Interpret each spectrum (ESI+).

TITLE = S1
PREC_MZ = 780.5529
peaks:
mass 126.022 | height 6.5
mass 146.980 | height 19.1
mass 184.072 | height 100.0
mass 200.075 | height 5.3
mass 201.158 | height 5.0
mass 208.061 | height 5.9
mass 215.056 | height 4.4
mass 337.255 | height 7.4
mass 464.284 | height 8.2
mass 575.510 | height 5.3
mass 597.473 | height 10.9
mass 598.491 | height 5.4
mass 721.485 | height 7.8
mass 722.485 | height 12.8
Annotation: Tentative composition C42H80NNaO8P+. It comes off at 7.6 min.
Fragment ions: m/z 722.485 C39H72NaO8P+• | m/z 208.061 C10H10NO4+ | m/z 146.980 C2H5NaO4P+

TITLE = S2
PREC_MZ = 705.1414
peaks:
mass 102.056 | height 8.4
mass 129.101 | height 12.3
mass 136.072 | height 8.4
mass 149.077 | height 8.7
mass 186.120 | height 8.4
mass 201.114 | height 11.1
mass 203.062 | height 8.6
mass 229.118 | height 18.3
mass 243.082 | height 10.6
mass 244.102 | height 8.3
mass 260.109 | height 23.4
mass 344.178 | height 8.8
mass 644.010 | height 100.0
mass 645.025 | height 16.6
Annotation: Small ions: 102.056 C4H8NO2+. No formula scored well. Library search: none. It comes off at 4.9 min.

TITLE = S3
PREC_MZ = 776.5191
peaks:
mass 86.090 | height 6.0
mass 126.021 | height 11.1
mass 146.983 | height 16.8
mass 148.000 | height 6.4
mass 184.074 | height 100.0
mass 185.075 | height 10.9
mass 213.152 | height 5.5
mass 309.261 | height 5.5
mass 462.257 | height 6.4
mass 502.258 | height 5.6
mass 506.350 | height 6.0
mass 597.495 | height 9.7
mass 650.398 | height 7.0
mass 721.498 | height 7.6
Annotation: Tentative composition C44H75NO8P+. It comes off at 8.0 min.
Fragment ions: m/z 502.258 C24H41NO8P+ | m/z 146.983 C4H4O4P+

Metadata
Organism or sample type: Mus musculus
Mass spectrometer: maXis
Sample metadata: health: healthy; extract: methanol-water (7:3); background: antibiotic treated (ampicillin, vancomycin, neomycin, metronidazole); method: C18 reverse phase, ESI positive, maXis Impact HD
Study: Antibiotic Mice All Tissue
